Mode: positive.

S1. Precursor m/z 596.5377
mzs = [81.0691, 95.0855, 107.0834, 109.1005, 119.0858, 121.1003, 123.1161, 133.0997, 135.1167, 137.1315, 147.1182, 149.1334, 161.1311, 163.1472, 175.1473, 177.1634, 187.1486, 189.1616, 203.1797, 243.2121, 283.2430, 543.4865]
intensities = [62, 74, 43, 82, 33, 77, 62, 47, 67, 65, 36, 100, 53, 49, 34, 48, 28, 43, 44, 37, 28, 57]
ion = ["C6H9+", "C7H11+", "", "C8H13+", "C9H11+", "", "", "", "", "C10H17+", "", "", "", "C12H19+", "", "C13H21+", "", "", "", "", "", ""]
ID: Likely formula C40H66O2 ([M+NH4]+, ion C40H70NO2+). (p = 0.74). tR 1065 s.

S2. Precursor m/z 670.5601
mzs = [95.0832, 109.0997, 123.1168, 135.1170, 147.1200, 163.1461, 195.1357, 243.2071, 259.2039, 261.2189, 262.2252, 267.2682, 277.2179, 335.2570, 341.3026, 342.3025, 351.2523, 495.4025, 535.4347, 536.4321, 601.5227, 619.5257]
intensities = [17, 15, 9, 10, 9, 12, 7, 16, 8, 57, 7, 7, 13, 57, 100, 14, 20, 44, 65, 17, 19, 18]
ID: Ion formula probably C39H76NO7+. This scan alone may not settle the call. tR 1071 s.

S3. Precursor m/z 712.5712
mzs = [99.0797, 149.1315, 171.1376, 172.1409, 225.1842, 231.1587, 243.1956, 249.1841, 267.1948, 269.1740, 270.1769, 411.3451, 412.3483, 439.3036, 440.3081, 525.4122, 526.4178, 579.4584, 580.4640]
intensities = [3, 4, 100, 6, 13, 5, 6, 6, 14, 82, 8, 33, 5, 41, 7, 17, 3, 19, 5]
ion = ["", "", "C10H19O2+", "", "C14H25O2+", "C12H23O4+", "C14H27O3+", "C16H25O2+", "C16H27O3+", "C15H25O4+", "", "C25H47O4+", "", "C25H43O6+", "", "C31H57O6+", "", "C35H63O6+", ""]
ID: Likely formula C41H74O8 ([M+NH4]+, ion C41H78NO8+). (p = 0.90). tR 1071 s.

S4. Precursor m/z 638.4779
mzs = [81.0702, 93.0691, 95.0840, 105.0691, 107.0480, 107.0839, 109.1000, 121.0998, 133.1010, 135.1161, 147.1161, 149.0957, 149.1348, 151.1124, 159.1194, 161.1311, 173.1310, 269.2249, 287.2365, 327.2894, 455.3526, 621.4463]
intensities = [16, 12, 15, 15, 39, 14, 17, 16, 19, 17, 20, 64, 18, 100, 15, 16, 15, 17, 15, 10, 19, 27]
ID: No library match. No confident formula. Low-mass fragments fit 149.0957 C10H13O+, 109.1000 C8H13+, 105.0691 C8H9+, 93.0691 C7H9+, 81.0702 C6H9+. tR 1072 s.

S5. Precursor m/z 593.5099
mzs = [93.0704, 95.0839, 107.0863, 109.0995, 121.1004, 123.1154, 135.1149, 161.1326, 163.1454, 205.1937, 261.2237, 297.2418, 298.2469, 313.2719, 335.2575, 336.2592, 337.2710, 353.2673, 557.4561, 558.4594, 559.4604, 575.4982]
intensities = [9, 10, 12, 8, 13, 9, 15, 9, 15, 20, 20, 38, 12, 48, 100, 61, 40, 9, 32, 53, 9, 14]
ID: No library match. No confident formula. Neutral losses: H2O to 575.4982. tR 1072 s.

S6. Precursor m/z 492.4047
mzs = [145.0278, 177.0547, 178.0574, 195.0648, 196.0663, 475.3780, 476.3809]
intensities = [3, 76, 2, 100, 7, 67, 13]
ion = ["", "C10H9O3+", "", "C10H11O4+", "", "C30H51O4+", ""]
ID: Tentatively icosyl (E)-3-(4-hydroxy-3-methoxyphenyl)prop-2-enoate, CCCCCCCCCCCCCCCCCCCCOC(=O)C=Cc1ccc(O)c(OC)c1 or a related isomer (C30H50O4, [M+NH4]+). (p = 0.65). tR 1078 s.
Possible structures for C30H50O4 [M+NH4]+ (probability): icosyl (E)-3-(4-hydroxy-3-methoxyphenyl)prop-2-enoate, CCCCCCCCCCCCCCCCCCCCOC(=O)C=Cc1ccc(O)c(OC)c1 0.65; other 0.35

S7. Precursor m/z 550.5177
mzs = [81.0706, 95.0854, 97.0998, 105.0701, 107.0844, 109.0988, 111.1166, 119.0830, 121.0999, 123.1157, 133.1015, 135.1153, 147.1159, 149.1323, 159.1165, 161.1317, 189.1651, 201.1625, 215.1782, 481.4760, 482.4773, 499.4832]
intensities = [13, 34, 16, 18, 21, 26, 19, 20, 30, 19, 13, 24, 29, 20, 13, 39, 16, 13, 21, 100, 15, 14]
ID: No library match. Candidate ion formulas, none certain: C35H68NO3+ (score 0.72, explains 63%). The first would be C35H67NO3 as [M+H]+. Under C35H68NO3+: peaks explained: 215.1782 C16H23+, 201.1625 C15H21+, 159.1165 C12H15+, 111.1166 C8H15+, 107.0844 C8H11+, 105.0701 C8H9+, 97.0998 C7H13+, 95.0854 C7H11+. tR 1079 s.

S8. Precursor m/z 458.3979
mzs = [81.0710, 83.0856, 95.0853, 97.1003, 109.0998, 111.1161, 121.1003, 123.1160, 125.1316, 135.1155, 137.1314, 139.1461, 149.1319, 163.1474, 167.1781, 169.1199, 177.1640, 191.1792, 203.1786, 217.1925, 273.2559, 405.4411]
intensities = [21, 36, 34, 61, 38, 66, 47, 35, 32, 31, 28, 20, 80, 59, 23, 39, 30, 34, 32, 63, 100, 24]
ion = ["", "C6H11+", "C7H11+", "C7H13+", "C8H13+", "C8H15+", "", "", "C9H17+", "", "C10H17+", "", "", "C12H19+", "C12H23+", "", "C13H21+", "C14H23+", "C15H23+", "", "C20H33+", ""]
ID: Likely formula C30H48O2 ([M+NH4]+, ion C30H52NO2+). (p = 0.89). tR 1079 s.

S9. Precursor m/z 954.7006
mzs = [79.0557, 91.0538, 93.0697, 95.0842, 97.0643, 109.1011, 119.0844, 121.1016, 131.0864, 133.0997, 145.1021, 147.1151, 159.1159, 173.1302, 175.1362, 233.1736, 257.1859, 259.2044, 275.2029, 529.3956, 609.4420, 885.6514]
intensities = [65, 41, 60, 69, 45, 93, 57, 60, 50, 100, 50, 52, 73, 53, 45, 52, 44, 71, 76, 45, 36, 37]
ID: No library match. No confident formula. Low-mass fragments fit 159.1159 C12H15+, 119.0844 C9H11+, 109.1011 C8H13+, 97.0643 C6H9O+, 93.0697 C7H9+, 91.0538 C7H7+. tR 1079 s.

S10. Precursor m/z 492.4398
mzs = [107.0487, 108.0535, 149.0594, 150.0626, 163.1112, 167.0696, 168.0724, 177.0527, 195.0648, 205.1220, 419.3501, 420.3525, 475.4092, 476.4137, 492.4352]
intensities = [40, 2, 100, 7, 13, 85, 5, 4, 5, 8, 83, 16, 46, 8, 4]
ion = ["C7H7O+", "", "C9H9O2+", "", "C11H15O+", "C9H11O3+", "", "", "", "C13H17O2+", "C27H47O3+", "", "", "", "C31H58NO3+ (precursor)"]
ID: Tentatively octadecyl 3-(3-tert-butyl-4-hydroxyphenyl)propanoate, CCCCCCCCCCCCCCCCCCOC(=O)CCc1ccc(O)c(C(C)(C)C)c1 or a related isomer (C31H54O3, [M+NH4]+). (p = 0.68). tR 1082 s.
Possible structures for C31H54O3 [M+NH4]+ (probability): octadecyl 3-(3-tert-butyl-4-hydroxyphenyl)propanoate, CCCCCCCCCCCCCCCCCCOC(=O)CCc1ccc(O)c(C(C)(C)C)c1 0.68; tetradecyl 3-(3,5-ditert-butyl-4-hydroxyphenyl)propanoate, CCCCCCCCCCCCCCOC(=O)CCc1cc(C(C)(C)C)c(O)c(C(C)(C)C)c1 0.04; other 0.28

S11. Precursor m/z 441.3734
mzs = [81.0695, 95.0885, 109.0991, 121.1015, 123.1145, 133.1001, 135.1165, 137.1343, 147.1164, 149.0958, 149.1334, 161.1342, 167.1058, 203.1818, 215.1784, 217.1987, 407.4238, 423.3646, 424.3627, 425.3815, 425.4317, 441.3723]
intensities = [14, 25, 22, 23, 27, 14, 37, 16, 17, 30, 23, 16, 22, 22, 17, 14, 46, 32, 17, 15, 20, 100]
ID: Ion formula probably C30H49O2+. tR 1088 s.

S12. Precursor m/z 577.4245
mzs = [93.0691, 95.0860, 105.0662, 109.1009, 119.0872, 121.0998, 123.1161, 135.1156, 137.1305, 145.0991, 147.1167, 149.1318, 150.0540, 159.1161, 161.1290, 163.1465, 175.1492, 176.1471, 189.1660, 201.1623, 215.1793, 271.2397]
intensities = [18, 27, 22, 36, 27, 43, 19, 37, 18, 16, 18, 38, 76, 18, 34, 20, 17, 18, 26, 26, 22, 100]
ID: Ion formula probably C38H57O4+. tR 1089 s.

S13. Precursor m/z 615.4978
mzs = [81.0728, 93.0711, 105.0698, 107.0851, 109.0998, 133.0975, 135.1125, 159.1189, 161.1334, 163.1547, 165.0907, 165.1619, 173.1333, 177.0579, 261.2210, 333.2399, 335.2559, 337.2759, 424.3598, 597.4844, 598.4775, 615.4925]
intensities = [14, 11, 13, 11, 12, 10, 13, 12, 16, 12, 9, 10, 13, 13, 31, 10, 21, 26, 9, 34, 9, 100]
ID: Likely formula C39H66O5 ([M+H]+, ion C39H67O5+). tR 1090 s.

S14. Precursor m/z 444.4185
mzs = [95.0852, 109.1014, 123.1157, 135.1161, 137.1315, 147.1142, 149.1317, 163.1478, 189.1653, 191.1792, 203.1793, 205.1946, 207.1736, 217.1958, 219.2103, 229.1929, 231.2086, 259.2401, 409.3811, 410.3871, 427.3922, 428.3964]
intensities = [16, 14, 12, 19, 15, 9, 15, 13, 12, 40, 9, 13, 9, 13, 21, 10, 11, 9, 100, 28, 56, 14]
ion = ["C7H11+", "C8H13+", "", "", "C10H17+", "", "", "C12H19+", "", "C14H23+", "C15H23+", "C15H25+", "C14H23O+", "", "C16H27+", "", "", "C19H31+", "C30H49+", "", "C30H51O+", ""]
ID: Likely formula C30H50O ([M+NH4]+, ion C30H54NO+). (p = 0.87). tR 1092 s.

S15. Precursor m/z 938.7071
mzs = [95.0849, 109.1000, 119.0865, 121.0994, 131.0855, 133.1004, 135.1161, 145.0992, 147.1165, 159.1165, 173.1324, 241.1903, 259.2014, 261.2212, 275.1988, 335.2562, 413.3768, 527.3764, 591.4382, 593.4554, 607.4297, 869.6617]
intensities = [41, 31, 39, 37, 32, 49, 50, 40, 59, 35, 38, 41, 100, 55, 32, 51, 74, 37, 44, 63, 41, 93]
ion = ["C7H11+", "C8H13+", "", "", "C10H11+", "", "", "", "", "C12H15+", "", "", "", "C18H29O+", "C18H27O2+", "C21H35O3+", "C29H49O+", "", "C39H59O4+", "C39H61O4+", "", ""]
ID: Ion formula probably C57H96NO9+. (p = 0.53). tR 1092 s.

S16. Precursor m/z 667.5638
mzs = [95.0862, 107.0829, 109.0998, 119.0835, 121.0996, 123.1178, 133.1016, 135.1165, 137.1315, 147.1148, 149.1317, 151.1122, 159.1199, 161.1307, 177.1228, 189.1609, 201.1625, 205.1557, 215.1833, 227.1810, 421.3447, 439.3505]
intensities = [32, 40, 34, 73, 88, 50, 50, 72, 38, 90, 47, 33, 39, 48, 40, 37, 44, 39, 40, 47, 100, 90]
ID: Ion formula probably C44H75O4+. Some main peaks are unassigned, so the spectrum may be mixed. tR 1097 s.

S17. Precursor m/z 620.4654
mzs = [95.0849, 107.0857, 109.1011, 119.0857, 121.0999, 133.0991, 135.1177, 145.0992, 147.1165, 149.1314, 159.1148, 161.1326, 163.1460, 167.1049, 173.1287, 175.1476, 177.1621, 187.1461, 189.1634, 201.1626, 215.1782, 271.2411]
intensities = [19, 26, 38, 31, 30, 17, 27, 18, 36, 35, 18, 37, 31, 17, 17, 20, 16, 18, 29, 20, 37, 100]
ion = ["C7H11+", "C8H11+", "C8H13+", "C9H11+", "", "", "", "", "", "", "", "", "", "", "", "", "C13H21+", "", "C14H21+", "C15H21+", "C16H23+", "C20H31+"]
ID: Likely formula C40H58O4 ([M+NH4]+, ion C40H62NO4+). (p = 0.81). tR 1099 s.

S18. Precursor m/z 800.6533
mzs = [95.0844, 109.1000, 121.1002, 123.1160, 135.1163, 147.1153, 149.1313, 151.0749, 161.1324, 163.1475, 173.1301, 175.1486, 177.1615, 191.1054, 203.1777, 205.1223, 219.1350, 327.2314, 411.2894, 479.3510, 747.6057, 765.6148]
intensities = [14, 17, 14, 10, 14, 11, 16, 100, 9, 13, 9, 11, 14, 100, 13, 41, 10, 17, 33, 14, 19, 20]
ion = ["C7H11+", "C8H13+", "", "", "", "", "", "C9H11O2+", "", "C12H19+", "", "", "", "C12H15O2+", "C15H23+", "C13H17O2+", "", "C22H31O2+", "C27H39O3+", "C32H47O3+", "C53H79O2+", "C53H81O3+"]
ID: Likely formula C53H82O4 ([M+NH4]+, ion C53H86NO4+). (p = 0.80). tR 1108 s.

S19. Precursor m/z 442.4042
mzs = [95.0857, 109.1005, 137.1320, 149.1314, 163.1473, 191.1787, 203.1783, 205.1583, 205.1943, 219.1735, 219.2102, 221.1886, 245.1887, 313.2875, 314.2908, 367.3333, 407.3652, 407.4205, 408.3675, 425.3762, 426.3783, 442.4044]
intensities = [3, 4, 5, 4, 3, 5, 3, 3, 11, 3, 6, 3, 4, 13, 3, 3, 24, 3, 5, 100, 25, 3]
ion = ["", "C8H13+", "C10H17+", "", "", "C14H23+", "", "", "C15H25+", "", "C16H27+", "", "", "C23H37+", "", "", "C30H47+", "", "", "C30H49O+", "", "C30H52NO+ (precursor)"]
ID: Likely formula C30H48O ([M+NH4]+, ion C30H52NO+). This scan alone may not settle the call. (p = 0.83). tR 1111 s.

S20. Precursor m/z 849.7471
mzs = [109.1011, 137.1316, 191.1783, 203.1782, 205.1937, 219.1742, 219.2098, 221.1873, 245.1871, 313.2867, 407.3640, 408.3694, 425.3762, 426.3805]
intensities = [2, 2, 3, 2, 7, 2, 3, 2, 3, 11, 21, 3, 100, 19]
ion = ["", "", "", "", "C15H25+", "", "", "", "", "C23H37+", "C30H47+", "", "C30H49O+", ""]
ID: Ion formula C60H97O2+; adduct and structure open. This scan alone may not settle the call. (p = 0.94). tR 1112 s.

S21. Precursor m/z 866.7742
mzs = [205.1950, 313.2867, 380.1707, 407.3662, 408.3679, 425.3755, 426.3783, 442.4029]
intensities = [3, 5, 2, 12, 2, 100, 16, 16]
ion = ["", "C23H37+", "", "C30H47+", "", "C30H49O+", "", "C30H52NO+"]
ID: Ion formula probably C60H100NO2+. Another ion of the same compound would help confirm this. (p = 0.53). tR 1113 s.

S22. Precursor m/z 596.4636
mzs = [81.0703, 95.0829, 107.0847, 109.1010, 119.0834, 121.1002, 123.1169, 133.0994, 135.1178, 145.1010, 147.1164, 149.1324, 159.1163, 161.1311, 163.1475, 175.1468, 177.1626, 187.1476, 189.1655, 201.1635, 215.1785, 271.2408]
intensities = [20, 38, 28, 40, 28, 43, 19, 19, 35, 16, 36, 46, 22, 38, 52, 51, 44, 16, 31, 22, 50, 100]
ion = ["C6H9+", "", "C8H11+", "C8H13+", "", "", "", "", "", "C11H13+", "", "", "C12H15+", "", "C12H19+", "", "C13H21+", "C14H19+", "", "C15H21+", "C16H23+", "C20H31+"]
ID: Likely formula C38H58O4 ([M+NH4]+, ion C38H62NO4+). (p = 0.73). tR 1118 s.

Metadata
Source given for the study: eudicotyledons
Acquired on: Maxis II q-TOF
Preparation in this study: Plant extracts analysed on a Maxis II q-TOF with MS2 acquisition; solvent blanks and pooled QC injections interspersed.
Dataset: Various plant parts
MassIVE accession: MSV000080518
